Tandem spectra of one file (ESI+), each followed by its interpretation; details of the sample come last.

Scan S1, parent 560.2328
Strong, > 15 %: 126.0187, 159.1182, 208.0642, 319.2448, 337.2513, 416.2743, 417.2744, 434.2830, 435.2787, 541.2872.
Tentative composition C26H42NO8S2+. It comes off at 222 s.

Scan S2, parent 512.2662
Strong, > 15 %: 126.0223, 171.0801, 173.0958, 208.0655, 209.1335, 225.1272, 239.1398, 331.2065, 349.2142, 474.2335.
Tentative composition C26H42NO7S+. A better scan would help confirm this. It comes off at 223 s.

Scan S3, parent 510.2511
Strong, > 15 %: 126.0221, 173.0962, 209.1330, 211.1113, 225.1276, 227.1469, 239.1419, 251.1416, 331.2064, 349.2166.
Likely formula C26H39NO7S ([M+H]+, ion C26H40NO7S+). Class: Steroids and steroid derivatives. Estimated probability 0.74. It comes off at 223 s.
Assigned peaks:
- 349.2166 C24H29O2+
- 331.2064 C24H27O+
- 227.1469 C13H23OS+
- 225.1276 C16H17O+
- 211.1113 C15H15O+
- 209.1330 C16H17+
- 173.0962 C12H13O+
- 126.0221 C2H8NO3S+
Structure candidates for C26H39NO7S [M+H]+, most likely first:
- CC(CCC(=O)NCCS(=O)(=O)O)C1CCC2C3C(O)CC4=CC(=O)C=CC4(C)C3CC(O)C12C (in silico), p=0.17
- not listed, p=0.83

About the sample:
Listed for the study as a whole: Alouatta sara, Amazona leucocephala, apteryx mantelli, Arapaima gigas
Instrument: maXis
Extract: methanol (100%)
Material: gall bladder
Order: charadriiformes
Method: positive ESI, C18, maXis qTOF
Data set: BileAcid - AnimalExtracts 88 positive
